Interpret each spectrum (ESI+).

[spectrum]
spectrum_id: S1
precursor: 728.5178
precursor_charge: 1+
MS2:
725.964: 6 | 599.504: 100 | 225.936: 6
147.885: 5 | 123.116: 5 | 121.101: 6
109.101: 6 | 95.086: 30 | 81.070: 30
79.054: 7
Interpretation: [M+NH4]+ of C40H71O8P; probably CCCCCC=CCC=CCCCCCCCC(=O)OCC(COP(=O)(O)OC)OC(=O)CCCCCCCC=CCC=CCCCCC or a near isomer. Estimated probability 0.70. Elutes at 376 s.
Possible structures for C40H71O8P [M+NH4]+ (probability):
- CCCCCC=CCC=CCCCCCCCC(=O)OCC(COP(=O)(O)OC)OC(=O)CCCCCCCC=CCC=CCCCCC: 0.70
- CCC=CCC=CCC=CCCCCCCCCCC(=O)OC(COC(=O)CCCCCCCC=CCCCCCC)COP(=O)(O)OC: 0.03
- other: 0.27
Assigned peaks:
- 599.504 = C39H67O4+
- 123.116 = C9H15+
- 121.101 = C9H13+
- 109.101 = C8H13+
- 95.086 = C7H11+
- 81.070 = C6H9+
- 79.054 = C6H7+

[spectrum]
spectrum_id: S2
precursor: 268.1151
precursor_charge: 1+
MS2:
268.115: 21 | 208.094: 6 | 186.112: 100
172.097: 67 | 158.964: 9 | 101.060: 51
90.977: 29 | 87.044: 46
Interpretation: Tentative composition C11H19NNaO5+. This ion alone may not settle the call. Estimated probability 0.53. Elutes at 377 s.
Assigned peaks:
- 268.115 = precursor
- 208.094 = C9H15NNaO3+ (C2H4O2 lost)
- 186.112 = C9H16NO3+ (C2H3NaO2 lost)
- 172.097 = C8H14NO3+ (C3H5NaO2 lost)
- 101.060 = C5H9O2+
- 87.044 = C4H7O2+

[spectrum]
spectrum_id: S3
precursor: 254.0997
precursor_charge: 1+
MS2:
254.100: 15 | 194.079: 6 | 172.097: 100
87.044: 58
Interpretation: Tentatively 2-[acetyl(2-acetyloxyethyl)amino]ethyl acetate, CC(=O)OCCN(CCOC(C)=O)C(C)=O (C10H17NO5, [M+Na]+). Class: Carboxylic acids and derivatives. Estimated probability 0.65. Elutes at 379 s.
Possible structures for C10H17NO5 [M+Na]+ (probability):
- 2-[acetyl(2-acetyloxyethyl)amino]ethyl acetate, CC(=O)OCCN(CCOC(C)=O)C(C)=O: 0.65
- other: 0.35
Assigned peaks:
- 254.100 = precursor
- 194.079 = C8H13NNaO3+ (C2H4O2 lost)
- 172.097 = C8H14NO3+ (C2H3NaO2 lost)
- 87.044 = C4H7O2+

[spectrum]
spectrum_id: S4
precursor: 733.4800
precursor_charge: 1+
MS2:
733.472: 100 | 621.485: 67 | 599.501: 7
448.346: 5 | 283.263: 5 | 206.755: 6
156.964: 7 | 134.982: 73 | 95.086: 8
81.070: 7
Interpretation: Low-mass fragments fit 95.086 C7H11+, 81.070 C6H9+. Elutes at 380 s.

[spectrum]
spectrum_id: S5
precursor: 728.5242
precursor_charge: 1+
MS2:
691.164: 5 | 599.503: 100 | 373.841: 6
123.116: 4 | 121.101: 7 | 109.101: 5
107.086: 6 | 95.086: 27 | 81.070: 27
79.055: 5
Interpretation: [M+NH4]+ of C40H71O8P; probably CCCCCC=CCC=CCCCCCCCC(=O)OCC(COP(=O)(O)OC)OC(=O)CCCCCCCC=CCC=CCCCCC or a near isomer. Estimated probability 0.71. Elutes at 382 s.
Possible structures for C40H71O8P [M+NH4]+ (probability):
- CCCCCC=CCC=CCCCCCCCC(=O)OCC(COP(=O)(O)OC)OC(=O)CCCCCCCC=CCC=CCCCCC: 0.71
- CCC=CCC=CCC=CCCCCCCCCCC(=O)OC(COC(=O)CCCCCCCC=CCCCCCC)COP(=O)(O)OC: 0.03
- other: 0.26
Assigned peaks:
- 599.503 = C39H67O4+
- 123.116 = C9H15+
- 121.101 = C9H13+
- 109.101 = C8H13+
- 107.086 = C8H11+
- 95.086 = C7H11+
- 81.070 = C6H9+
- 79.055 = C6H7+

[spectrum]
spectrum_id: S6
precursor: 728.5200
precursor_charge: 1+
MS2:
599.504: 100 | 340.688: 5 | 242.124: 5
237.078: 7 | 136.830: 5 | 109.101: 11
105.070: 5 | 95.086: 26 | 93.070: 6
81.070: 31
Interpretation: [M+NH4]+ of C40H71O8P; a weak lead is CCCCCC=CCC=CCCCCCCCC(=O)OCC(COP(=O)(O)OC)OC(=O)CCCCCCCC=CCC=CCCCCC or something close to it. Estimated probability 0.70. Elutes at 383 s.
Possible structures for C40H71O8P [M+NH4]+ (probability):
- CCCCCC=CCC=CCCCCCCCC(=O)OCC(COP(=O)(O)OC)OC(=O)CCCCCCCC=CCC=CCCCCC: 0.70
- CCC=CCC=CCC=CCCCCCCCCCC(=O)OC(COC(=O)CCCCCCCC=CCCCCCC)COP(=O)(O)OC: 0.03
- other: 0.27
Assigned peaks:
- 599.504 = C39H67O4+
- 109.101 = C8H13+
- 105.070 = C8H9+
- 95.086 = C7H11+
- 93.070 = C7H9+
- 81.070 = C6H9+

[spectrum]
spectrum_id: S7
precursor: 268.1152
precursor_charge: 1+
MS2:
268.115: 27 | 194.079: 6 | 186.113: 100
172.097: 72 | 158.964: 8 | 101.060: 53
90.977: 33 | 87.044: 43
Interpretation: C11H19NNaO5+; most likely C11H19NO5 as [M+Na]+. No structure assigned. This ion alone may not settle the call. Estimated probability 0.73. Elutes at 383 s.
Assigned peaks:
- 268.115 = precursor
- 194.079 = C8H13NNaO3+ (C3H6O2 lost)
- 186.113 = C9H16NO3+ (C2H3NaO2 lost)
- 172.097 = C8H14NO3+ (C3H5NaO2 lost)
- 101.060 = C5H9O2+
- 87.044 = C4H7O2+

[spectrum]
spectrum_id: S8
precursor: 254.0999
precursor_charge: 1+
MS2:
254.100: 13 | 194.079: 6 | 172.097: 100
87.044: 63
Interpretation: Tentatively 2-[acetyl(2-acetyloxyethyl)amino]ethyl acetate, CC(=O)OCCN(CCOC(C)=O)C(C)=O (C10H17NO5, [M+Na]+). Class: Carboxylic acids and derivatives. Estimated probability 0.65. Elutes at 385 s.
Possible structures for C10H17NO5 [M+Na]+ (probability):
- 2-[acetyl(2-acetyloxyethyl)amino]ethyl acetate, CC(=O)OCCN(CCOC(C)=O)C(C)=O: 0.65
- other: 0.35
Assigned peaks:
- 254.100 = precursor
- 194.079 = C8H13NNaO3+ (C2H4O2 lost)
- 172.097 = C8H14NO3+ (C2H3NaO2 lost)
- 87.044 = C4H7O2+

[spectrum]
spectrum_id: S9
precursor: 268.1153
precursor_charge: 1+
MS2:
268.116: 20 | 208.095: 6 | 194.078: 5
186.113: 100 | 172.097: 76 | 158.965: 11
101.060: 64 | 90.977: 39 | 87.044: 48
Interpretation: C11H19NNaO5+; most likely C11H19NO5 as [M+Na]+. No structure assigned. This ion alone may not settle the call. Estimated probability 0.77. Elutes at 388 s.
Assigned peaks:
- 268.116 = precursor
- 208.095 = C9H15NNaO3+ (C2H4O2 lost)
- 194.078 = C8H13NNaO3+ (C3H6O2 lost)
- 186.113 = C9H16NO3+ (C2H3NaO2 lost)
- 172.097 = C8H14NO3+ (C3H5NaO2 lost)
- 101.060 = C5H9O2+
- 87.044 = C4H7O2+

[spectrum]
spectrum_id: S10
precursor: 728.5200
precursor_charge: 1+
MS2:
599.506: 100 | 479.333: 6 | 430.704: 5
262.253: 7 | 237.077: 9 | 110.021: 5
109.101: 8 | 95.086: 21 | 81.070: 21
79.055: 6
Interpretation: [M+NH4]+ of C40H71O8P; a weak lead is CCCCCC=CCC=CCCCCCCCC(=O)OCC(COP(=O)(O)OC)OC(=O)CCCCCCCC=CCC=CCCCCC or something close to it. This scan alone may not settle the call. Estimated probability 0.65. Elutes at 388 s.
Possible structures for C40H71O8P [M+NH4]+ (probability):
- CCCCCC=CCC=CCCCCCCCC(=O)OCC(COP(=O)(O)OC)OC(=O)CCCCCCCC=CCC=CCCCCC: 0.65
- other: 0.35
Assigned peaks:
- 599.506 = C39H67O4+
- 262.253 = C18H32N+
- 237.077 = C12H13O5+
- 109.101 = C8H13+
- 95.086 = C7H11+
- 81.070 = C6H9+
- 79.055 = C6H7+

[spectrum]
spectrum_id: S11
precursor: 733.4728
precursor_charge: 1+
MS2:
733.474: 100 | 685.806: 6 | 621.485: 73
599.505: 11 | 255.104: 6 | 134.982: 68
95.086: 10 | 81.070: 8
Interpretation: [M+Na]+ of C40H71O8P; a weak lead is CCCCCC=CCC=CCCCCCCCC(=O)OCC(COP(=O)(O)OC)OC(=O)CCCCCCCC=CCC=CCCCCC or something close to it. Estimated probability 0.61. Elutes at 388 s.
Possible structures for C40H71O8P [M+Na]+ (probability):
- CCCCCC=CCC=CCCCCCCCC(=O)OCC(COP(=O)(O)OC)OC(=O)CCCCCCCC=CCC=CCCCCC: 0.61
- CCC=CCC=CCC=CCCCCCCCCCC(=O)OC(COC(=O)CCCCCCCC=CCCCCCC)COP(=O)(O)OC: 0.04
- other: 0.35
Assigned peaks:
- 733.474 = precursor
- 599.505 = C39H67O4+
- 134.982 = CH5NaO4P+
- 95.086 = C7H11+
- 81.070 = C6H9+

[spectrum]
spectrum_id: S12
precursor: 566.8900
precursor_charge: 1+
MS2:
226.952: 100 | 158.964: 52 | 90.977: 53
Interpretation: Likely inorganic or metal-containing ion. Estimated probability 0.80. Elutes at 389 s.

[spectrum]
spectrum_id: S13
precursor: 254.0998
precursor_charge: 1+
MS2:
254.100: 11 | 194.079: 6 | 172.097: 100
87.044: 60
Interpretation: Tentatively 2-[acetyl(2-acetyloxyethyl)amino]ethyl acetate, CC(=O)OCCN(CCOC(C)=O)C(C)=O (C10H17NO5, [M+Na]+). Class: Carboxylic acids and derivatives. Estimated probability 0.65. Elutes at 391 s.
Possible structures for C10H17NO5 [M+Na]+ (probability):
- 2-[acetyl(2-acetyloxyethyl)amino]ethyl acetate, CC(=O)OCCN(CCOC(C)=O)C(C)=O: 0.65
- other: 0.35
Assigned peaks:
- 254.100 = precursor
- 194.079 = C8H13NNaO3+ (C2H4O2 lost)
- 172.097 = C8H14NO3+ (C2H3NaO2 lost)
- 87.044 = C4H7O2+

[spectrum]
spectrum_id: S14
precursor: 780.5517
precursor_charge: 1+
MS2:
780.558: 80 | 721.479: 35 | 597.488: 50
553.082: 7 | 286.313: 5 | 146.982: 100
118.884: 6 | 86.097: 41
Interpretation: Neutral losses: C3H9N to 721.479. Low-mass fragments fit 86.097 C5H12N+. Commonly read as 86.097 (leucine or isoleucine immonium), though other structures fit. Elutes at 394 s.

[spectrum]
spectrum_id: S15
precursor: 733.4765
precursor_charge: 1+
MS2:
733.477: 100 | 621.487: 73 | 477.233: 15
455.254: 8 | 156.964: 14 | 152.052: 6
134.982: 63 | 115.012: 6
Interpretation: Tentative composition C40H71NaO8P+. This scan alone may not settle the call. Elutes at 394 s.

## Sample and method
Source: Zea mays, Bacillus subtilis
Mass spectrometer: Q-Exactive
Study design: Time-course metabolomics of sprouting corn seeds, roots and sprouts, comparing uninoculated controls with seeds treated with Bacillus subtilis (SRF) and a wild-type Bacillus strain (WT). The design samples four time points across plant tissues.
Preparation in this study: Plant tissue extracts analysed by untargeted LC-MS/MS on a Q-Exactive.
This injection: material: root; time: time point T2
Title: Corn Time Laps II
